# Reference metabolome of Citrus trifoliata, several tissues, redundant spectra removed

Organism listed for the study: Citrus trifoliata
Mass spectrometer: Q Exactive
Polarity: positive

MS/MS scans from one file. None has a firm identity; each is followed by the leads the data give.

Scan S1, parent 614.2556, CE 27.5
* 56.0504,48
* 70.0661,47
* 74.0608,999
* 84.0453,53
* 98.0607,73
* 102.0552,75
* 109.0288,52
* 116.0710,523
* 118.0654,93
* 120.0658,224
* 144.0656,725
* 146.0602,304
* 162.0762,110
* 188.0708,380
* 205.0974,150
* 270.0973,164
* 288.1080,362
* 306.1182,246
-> By mass alone: 162.0762 C6H12NO4+, 144.0656 C6H10NO3+, 120.0658 C4H10NO3+, 118.0654 C8H8N+, 116.0710 C5H10NO2+, 109.0288 C6H5O2+, 102.0552 C4H8NO2+. Formula: undetermined. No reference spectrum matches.

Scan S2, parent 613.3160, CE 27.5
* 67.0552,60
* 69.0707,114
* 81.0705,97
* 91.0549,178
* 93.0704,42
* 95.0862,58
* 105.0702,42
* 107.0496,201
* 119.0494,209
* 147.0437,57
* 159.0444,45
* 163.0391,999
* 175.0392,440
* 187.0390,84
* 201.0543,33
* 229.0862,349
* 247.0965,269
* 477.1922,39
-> Tentative composition C38H45O7+. (p = 0.58).
Fragment ions: 67.0552 C5H7+; 69.0707 C5H9+; 81.0705 C6H9+; 91.0549 C7H7+; 93.0704 C7H9+; 95.0862 C7H11+; 105.0702 C8H9+; 107.0496 C7H7O+; 119.0494 C8H7O+; 147.0437 C9H7O2+; 159.0444 C10H7O2+; 163.0391 C9H7O3+; 175.0392 C10H7O3+; 187.0390 C11H7O3+; 229.0862 C14H13O3+; 247.0965 C14H15O4+
Chance of each structure for C38H46O8 [M+H-H2O]+: 6'-O-(4-Geranyloxy-2-hydroxycinnamoyl)-marmin, CC(C)=CCCC(C)=CCOc1ccc(C=CC(=O)OC(CCC(C)=CCOc2ccc3ccc(=O)oc3c2)C(C)(C)O)c(O)c1, p=0.31; none of these, p=0.69

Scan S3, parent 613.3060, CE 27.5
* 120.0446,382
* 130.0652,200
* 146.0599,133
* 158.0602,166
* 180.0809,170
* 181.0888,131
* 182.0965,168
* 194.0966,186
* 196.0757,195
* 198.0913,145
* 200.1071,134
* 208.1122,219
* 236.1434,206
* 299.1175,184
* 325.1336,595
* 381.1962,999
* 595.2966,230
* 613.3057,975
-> Ion C40H41N2O4+, likely [M+H]+ of C40H40N2O4; structure open. (p = 0.76).
Fragment ions: 120.0446 C7H6NO+; 130.0652 C9H8N+; 146.0599 C9H8NO+; 158.0602 C10H8NO+; 180.0809 C13H10N+; 181.0888 C13H11N+•; 182.0965 C13H12N+; 194.0966 C14H12N+; 196.0757 C13H10NO+; 198.0913 C13H12NO+; 200.1071 C13H14NO+; 208.1122 C15H14N+; 236.1434 C17H18N+; 299.1175 C20H15N2O+; 325.1336 C22H17N2O+; 381.1962 C26H25N2O+; 595.2966 C40H39N2O3+ (loss of H2O); 613.3057 precursor

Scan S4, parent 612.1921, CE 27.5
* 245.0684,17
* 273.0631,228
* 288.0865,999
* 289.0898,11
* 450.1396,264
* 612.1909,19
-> Tentative composition C27H34NO15+. (p = 0.81).
Fragment ions: 273.0631 C14H11NO5+•; 288.0865 C15H14NO5+; 450.1396 C21H24NO10+; 612.1909 precursor

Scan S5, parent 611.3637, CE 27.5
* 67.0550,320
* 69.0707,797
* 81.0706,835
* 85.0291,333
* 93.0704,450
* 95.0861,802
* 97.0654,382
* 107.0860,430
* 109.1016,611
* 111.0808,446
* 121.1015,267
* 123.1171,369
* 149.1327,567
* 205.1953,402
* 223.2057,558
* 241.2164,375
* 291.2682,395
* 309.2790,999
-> By mass alone: 149.1327 C11H17+, 123.1171 C9H15+, 121.1015 C9H13+, 111.0808 C7H11O+, 109.1016 C8H13+, 107.0860 C8H11+, 97.0654 C6H9O+, 95.0861 C7H11+, 93.0704 C7H9+. Formula: undetermined. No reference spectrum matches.

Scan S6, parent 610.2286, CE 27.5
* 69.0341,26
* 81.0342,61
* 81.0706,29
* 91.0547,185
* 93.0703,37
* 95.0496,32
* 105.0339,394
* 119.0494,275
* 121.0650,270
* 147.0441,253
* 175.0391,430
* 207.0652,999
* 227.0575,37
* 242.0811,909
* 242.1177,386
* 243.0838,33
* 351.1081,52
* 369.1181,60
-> Ion C32H36NO11+, likely [M+H]+ of C32H35NO11; structure open. (p = 0.76).
Fragment ions: 81.0342 C5H5O+; 91.0547 C7H7+; 105.0339 C7H5O+; 119.0494 C8H7O+; 121.0650 C8H9O+; 147.0441 C9H7O2+; 175.0391 C10H7O3+; 207.0652 C11H11O4+; 242.0811 C14H12NO3+; 242.1177 C15H16NO2+; 351.1081 C17H19O8+; 369.1181 C17H21O9+

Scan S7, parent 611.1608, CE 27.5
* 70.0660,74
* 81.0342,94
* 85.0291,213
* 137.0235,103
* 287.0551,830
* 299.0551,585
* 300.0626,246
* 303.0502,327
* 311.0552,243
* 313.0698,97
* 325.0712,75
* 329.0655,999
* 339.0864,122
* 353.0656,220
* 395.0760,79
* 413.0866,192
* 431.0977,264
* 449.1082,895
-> Tentative composition C27H31O16+. The call may need more than this one scan. (p = 0.69).
Fragment ions: 81.0342 C5H5O+; 85.0291 C4H5O2+; 137.0235 C7H5O3+; 287.0551 C15H11O6+; 299.0551 C16H11O6+; 300.0626 C16H12O6+•; 303.0502 C15H11O7+; 311.0552 C17H11O6+; 325.0712 C18H13O6+; 329.0655 C17H13O7+; 339.0864 C19H15O6+; 353.0656 C19H13O7+; 413.0866 C21H17O9+; 431.0977 C21H19O10+; 449.1082 C21H21O11+

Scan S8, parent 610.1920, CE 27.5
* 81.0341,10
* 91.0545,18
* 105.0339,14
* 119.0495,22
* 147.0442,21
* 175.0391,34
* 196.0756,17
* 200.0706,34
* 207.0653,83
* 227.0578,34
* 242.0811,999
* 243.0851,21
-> Candidate ion formulas, none certain: C31H32NO12+ 0.78. If right, neutral C31H31NO12, [M+H]+. Assuming C31H32NO12+: fragments: 242.0811 C14H12NO3+, 207.0653 C11H11O4+. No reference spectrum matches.

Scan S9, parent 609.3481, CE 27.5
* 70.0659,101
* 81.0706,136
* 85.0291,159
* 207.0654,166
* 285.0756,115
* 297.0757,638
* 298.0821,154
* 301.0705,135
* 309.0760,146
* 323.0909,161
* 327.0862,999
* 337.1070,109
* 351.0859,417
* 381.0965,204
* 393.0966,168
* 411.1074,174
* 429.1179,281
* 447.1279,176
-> Formula: undetermined. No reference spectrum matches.

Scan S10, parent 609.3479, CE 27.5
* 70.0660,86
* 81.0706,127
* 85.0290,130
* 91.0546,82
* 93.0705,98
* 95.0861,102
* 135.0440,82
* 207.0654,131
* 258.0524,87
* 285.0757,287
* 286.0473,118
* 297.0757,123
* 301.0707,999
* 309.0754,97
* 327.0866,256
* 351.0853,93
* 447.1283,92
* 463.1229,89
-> By mass alone: 95.0861 C7H11+, 93.0705 C7H9+, 91.0546 C7H7+. Formula: undetermined. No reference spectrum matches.

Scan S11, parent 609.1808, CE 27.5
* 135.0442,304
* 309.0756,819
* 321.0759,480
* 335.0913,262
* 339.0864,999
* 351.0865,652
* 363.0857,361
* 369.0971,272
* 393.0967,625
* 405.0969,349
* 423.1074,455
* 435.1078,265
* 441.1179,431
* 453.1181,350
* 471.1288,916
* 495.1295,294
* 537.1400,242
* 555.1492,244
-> Tentatively COc1ccc(-c2cc(=O)c3c(O)c(C4OC(CO)C(O)C(O)C4O)c(O)c(C4OC(CO)C(O)C(O)C4O)c3o2)cc1 or a related isomer (C28H32O15, [M+H]+). (p = 0.52).
Fragment ions: 135.0442 C8H7O2+; 309.0756 C18H13O5+; 321.0759 C19H13O5+; 335.0913 C20H15O5+; 339.0864 C19H15O6+; 351.0865 C20H15O6+; 369.0971 C20H17O7+; 441.1179 C23H21O9+; 471.1288 C24H23O10+; 495.1295 C26H23O10+; 537.1400 C28H25O11+ (loss of H8O4); 555.1492 C28H27O12+ (loss of 3 H2O)
Chance of each structure for C28H32O15 [M+H]+: COc1ccc(-c2cc(=O)c3c(O)c(C4OC(CO)C(O)C(O)C4O)c(O)c(C4OC(CO)C(O)C(O)C4O)c3o2)cc1, p=0.19; 3,6-Diglucopyranosyl-5,7-dihydroxy-4'-methoxyflavone, COc1ccc(-c2oc3cc(O)c(C4OC(CO)C(O)C(O)C4O)c(O)c3c(=O)c2C2OC(CO)C(O)C(O)C2O)cc1, p=0.10; none of these, p=0.71

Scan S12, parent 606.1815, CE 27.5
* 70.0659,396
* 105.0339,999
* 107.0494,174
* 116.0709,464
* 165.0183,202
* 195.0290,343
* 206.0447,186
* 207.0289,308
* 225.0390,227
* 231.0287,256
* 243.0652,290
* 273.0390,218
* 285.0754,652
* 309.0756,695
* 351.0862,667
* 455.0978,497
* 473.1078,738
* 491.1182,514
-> Ion C28H32NO14+, likely [M+H]+ of C28H31NO14; structure open. (p = 0.71).
Fragment ions: 70.0659 C4H8N+; 105.0339 C7H5O+; 107.0494 C7H7O+; 116.0709 C5H10NO2+; 165.0183 C8H5O4+; 195.0290 C9H7O5+; 206.0447 C10H8NO4+; 207.0289 C10H7O5+; 225.0390 C10H9O6+; 231.0287 C12H7O5+; 243.0652 C14H11O4+; 273.0390 C14H9O6+; 285.0754 C16H13O5+; 309.0756 C18H13O5+; 351.0862 C20H15O6+; 455.0978 C23H19O10+; 473.1078 C23H21O11+; 491.1182 C23H23O12+

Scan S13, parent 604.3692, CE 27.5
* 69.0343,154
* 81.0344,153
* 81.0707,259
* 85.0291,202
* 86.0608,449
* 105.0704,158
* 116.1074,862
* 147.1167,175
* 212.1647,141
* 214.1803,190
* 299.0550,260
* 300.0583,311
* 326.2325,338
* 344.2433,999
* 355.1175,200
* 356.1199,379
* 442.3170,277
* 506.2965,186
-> Tentative composition C30H54NO11+. (p = 0.76).
Fragment ions: 69.0343 C4H5O+; 81.0344 C5H5O+; 81.0707 C6H9+; 85.0291 C4H5O2+; 86.0608 C4H8NO+; 105.0704 C8H9+; 116.1074 C6H14NO+; 147.1167 C11H15+; 212.1647 C12H22NO2+; 214.1803 C12H24NO2+; 299.0550 C16H11O6+; 326.2325 C18H32NO4+; 344.2433 C18H34NO5+; 356.1199 C12H22NO11+; 442.3170 C24H44NO6+; 506.2965 C24H44NO10+ (loss of C6H10O)

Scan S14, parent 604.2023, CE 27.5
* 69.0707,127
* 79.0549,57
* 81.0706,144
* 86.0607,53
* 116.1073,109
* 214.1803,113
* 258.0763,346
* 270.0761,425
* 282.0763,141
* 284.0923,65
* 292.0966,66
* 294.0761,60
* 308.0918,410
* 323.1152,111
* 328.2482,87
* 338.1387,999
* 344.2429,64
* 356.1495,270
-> Ion C29H34NO13+, likely [M+H]+ of C29H33NO13; structure open. (p = 0.89).
Fragment ions: 69.0707 C5H9+; 79.0549 C6H7+; 81.0706 C6H9+; 86.0607 C4H8NO+; 116.1073 C6H14NO+; 214.1803 C12H24NO2+; 258.0763 C14H12NO4+; 270.0761 C15H12NO4+; 282.0763 C16H12NO4+; 284.0923 C16H14NO4+; 292.0966 C18H14NO3+; 294.0761 C17H12NO4+; 308.0918 C18H14NO4+; 323.1152 C19H17NO4+•; 338.1387 C20H20NO4+; 356.1495 C20H22NO5+

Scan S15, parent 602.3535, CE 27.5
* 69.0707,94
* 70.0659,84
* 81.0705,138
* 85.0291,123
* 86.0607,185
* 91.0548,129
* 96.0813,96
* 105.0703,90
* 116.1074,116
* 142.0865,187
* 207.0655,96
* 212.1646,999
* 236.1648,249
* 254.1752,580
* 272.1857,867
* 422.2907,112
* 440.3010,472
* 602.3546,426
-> Tentative composition C30H52NO11+. (p = 0.78).
Fragment ions: 69.0707 C5H9+; 70.0659 C4H8N+; 81.0705 C6H9+; 85.0291 C4H5O2+; 86.0607 C4H8NO+; 91.0548 C7H7+; 96.0813 C6H10N+; 105.0703 C8H9+; 116.1074 C6H14NO+; 142.0865 C7H12NO2+; 207.0655 C11H11O4+; 212.1646 C12H22NO2+; 236.1648 C14H22NO2+; 254.1752 C14H24NO3+; 272.1857 C14H26NO4+; 422.2907 C24H40NO5+; 440.3010 C24H42NO6+; 602.3546 precursor

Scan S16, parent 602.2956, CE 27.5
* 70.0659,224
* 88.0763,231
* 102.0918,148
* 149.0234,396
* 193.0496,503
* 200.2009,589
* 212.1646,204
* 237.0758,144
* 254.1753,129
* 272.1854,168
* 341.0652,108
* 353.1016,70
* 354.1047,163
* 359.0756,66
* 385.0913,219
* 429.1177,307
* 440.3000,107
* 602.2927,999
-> Candidate ion formulas, none certain: C32H44NO10+ 0.71. Assuming C32H44NO10+: peaks explained: 429.1177 C22H21O9+, 385.0913 C20H17O8+, 359.0756 C18H15O8+, 353.1016 C20H17O6+, 341.0652 C18H13O7+, 272.1854 C14H26NO4+, 254.1753 C14H24NO3+, 237.0758 C12H13O5+, 212.1646 C12H22NO2+, 200.2009 C12H26NO+, 193.0496 C10H9O4+, 149.0234 C8H5O3+. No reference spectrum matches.

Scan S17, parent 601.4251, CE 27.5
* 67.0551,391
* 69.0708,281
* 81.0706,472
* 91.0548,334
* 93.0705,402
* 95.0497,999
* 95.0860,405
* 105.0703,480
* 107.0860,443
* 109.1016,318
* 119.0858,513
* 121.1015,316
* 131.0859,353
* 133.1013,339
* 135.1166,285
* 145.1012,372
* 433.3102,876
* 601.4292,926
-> Tentative composition C40H57O4+. The call may need more than this one scan. (p = 0.68).
Fragment ions: 67.0551 C5H7+; 69.0708 C5H9+; 81.0706 C6H9+; 91.0548 C7H7+; 93.0705 C7H9+; 95.0497 C6H7O+; 95.0860 C7H11+; 105.0703 C8H9+; 107.0860 C8H11+; 109.1016 C8H13+; 119.0858 C9H11+; 121.1015 C9H13+; 131.0859 C10H11+; 133.1013 C10H13+; 135.1166 C10H15+; 145.1012 C11H13+; 433.3102 C30H41O2+; 601.4292 precursor

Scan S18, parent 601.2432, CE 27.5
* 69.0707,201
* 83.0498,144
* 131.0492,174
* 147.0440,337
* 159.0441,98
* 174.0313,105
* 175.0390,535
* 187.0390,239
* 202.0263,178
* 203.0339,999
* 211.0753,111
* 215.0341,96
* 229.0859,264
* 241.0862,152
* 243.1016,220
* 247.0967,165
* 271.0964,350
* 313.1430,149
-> Candidate ion formulas, none certain: C35H37O9+ 0.75. If right, neutral C35H36O9, [M+H]+. Assuming C35H37O9+: main product ions: 313.1430 C19H21O4+, 271.0964 C16H15O4+, 247.0967 C14H15O4+, 243.1016 C15H15O3+, 241.0862 C15H13O3+, 229.0859 C14H13O3+, 215.0341 C12H7O4+, 211.0753 C14H11O2+, 203.0339 C11H7O4+, 187.0390 C11H7O3+, 175.0390 C10H7O3+, 159.0441 C10H7O2+, 147.0440 C9H7O2+, 131.0492 C9H7O+, 83.0498 C5H7O+, 69.0707 C5H9+. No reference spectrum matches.

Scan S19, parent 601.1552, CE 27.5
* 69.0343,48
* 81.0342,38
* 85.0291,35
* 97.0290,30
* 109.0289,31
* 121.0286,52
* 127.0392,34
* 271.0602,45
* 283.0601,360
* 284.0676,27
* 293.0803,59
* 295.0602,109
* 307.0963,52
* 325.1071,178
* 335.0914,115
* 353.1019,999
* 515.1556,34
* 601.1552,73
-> Ion C29H29O14+, likely [M+H]+ of C29H28O14; structure open. Class: Isoflavonoids. (p = 0.80).
Fragment ions: 69.0343 C4H5O+; 121.0286 C7H5O2+; 271.0602 C15H11O5+; 283.0601 C16H11O5+; 293.0803 C18H13O4+; 295.0602 C17H11O5+; 307.0963 C19H15O4+; 325.1071 C19H17O5+; 335.0914 C20H15O5+; 353.1019 C20H17O6+; 601.1552 precursor

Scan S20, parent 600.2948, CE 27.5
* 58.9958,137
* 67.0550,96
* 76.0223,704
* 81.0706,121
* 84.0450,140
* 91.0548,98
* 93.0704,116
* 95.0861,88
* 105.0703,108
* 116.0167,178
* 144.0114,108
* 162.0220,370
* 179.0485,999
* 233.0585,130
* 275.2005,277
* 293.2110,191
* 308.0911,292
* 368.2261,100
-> Tentative composition C28H46N3O9S+. Class: Carboxylic acids and derivatives. (p = 0.86).
Fragment ions: 58.9958 C2H3S+; 67.0550 C5H7+; 76.0223 C2H6NS+; 81.0706 C6H9+; 84.0450 C4H6NO+; 91.0548 C7H7+; 93.0704 C7H9+; 95.0861 C7H11+; 105.0703 C8H9+; 116.0167 C4H6NOS+; 144.0114 C5H6NO2S+; 162.0220 C5H8NO3S+; 275.2005 C18H27O2+; 293.2110 C18H29O3+; 308.0911 C10H18N3O6S+; 368.2261 C20H34NO3S+

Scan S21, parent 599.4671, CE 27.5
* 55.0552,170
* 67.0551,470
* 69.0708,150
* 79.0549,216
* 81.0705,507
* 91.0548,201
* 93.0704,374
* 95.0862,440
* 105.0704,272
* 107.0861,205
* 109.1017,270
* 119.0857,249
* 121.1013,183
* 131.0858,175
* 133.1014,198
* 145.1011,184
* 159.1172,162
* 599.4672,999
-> Tentative composition C38H63O5+.
Fragment ions: 55.0552 C4H7+; 67.0551 C5H7+; 69.0708 C5H9+; 79.0549 C6H7+; 81.0705 C6H9+; 91.0548 C7H7+; 93.0704 C7H9+; 95.0862 C7H11+; 105.0704 C8H9+; 107.0861 C8H11+; 109.1017 C8H13+; 119.0857 C9H11+; 121.1013 C9H13+; 131.0858 C10H11+; 133.1014 C10H13+; 145.1011 C11H13+; 159.1172 C12H15+; 599.4672 precursor

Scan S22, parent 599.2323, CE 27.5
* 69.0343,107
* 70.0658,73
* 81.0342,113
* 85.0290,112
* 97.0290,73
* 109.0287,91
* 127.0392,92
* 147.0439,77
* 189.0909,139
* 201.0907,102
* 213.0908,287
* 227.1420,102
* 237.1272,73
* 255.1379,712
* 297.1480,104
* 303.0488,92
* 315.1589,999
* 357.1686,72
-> By mass alone: 127.0392 C6H7O3+, 109.0287 C6H5O2+, 97.0290 C5H5O2+, 85.0290 C4H5O2+. Formula: undetermined. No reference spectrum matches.

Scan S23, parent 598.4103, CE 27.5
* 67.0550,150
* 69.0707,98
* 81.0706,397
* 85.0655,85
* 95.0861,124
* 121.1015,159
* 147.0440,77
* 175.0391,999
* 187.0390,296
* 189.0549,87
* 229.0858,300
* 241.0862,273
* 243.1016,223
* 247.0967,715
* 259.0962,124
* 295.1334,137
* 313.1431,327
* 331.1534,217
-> Ion C36H56NO6+, likely [M+NH4]+ of C36H52O6; structure open. (p = 0.76).
Fragment ions: 67.0550 C5H7+; 69.0707 C5H9+; 81.0706 C6H9+; 85.0655 C5H9O+; 95.0861 C7H11+; 121.1015 C9H13+; 147.0440 C9H7O2+; 175.0391 C10H7O3+; 187.0390 C11H7O3+; 189.0549 C11H9O3+; 229.0858 C14H13O3+; 241.0862 C15H13O3+; 243.1016 C15H15O3+; 247.0967 C14H15O4+; 259.0962 C15H15O4+; 295.1334 C19H19O3+; 313.1431 C19H21O4+

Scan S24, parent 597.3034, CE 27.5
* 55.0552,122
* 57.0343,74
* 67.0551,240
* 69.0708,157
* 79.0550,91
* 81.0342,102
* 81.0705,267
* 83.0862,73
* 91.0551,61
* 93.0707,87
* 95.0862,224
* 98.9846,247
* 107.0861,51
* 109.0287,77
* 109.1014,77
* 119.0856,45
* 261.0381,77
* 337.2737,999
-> Tentatively the lipid LPI 18:2 (C27H49O12P, [M+H]+). (p = 0.59).
Fragment ions: 55.0552 C4H7+; 57.0343 C3H5O+; 67.0551 C5H7+; 69.0708 C5H9+; 79.0550 C6H7+; 81.0342 C5H5O+; 81.0705 C6H9+; 83.0862 C6H11+; 91.0551 C7H7+; 93.0707 C7H9+; 95.0862 C7H11+; 98.9846 H4O4P+; 107.0861 C8H11+; 109.0287 C6H5O2+; 109.1014 C8H13+; 119.0856 C9H11+; 261.0381 C6H14O9P+; 337.2737 C21H37O3+

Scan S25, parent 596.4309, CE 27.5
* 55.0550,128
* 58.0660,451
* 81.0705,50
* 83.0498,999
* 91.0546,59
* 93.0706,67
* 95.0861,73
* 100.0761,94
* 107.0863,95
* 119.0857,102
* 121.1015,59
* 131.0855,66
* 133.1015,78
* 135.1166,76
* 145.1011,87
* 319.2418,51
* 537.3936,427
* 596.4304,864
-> Tentative composition C37H58NO5+. (p = 0.83).
Fragment ions: 55.0550 C4H7+; 58.0660 C3H8N+; 81.0705 C6H9+; 83.0498 C5H7O+; 91.0546 C7H7+; 93.0706 C7H9+; 95.0861 C7H11+; 100.0761 C5H10NO+; 107.0863 C8H11+; 119.0857 C9H11+; 121.1015 C9H13+; 131.0855 C10H11+; 133.1015 C10H13+; 135.1166 C10H15+; 145.1011 C11H13+; 319.2418 C24H31+; 537.3936 C35H53O4+ (loss of C2H5NO); 596.4304 precursor
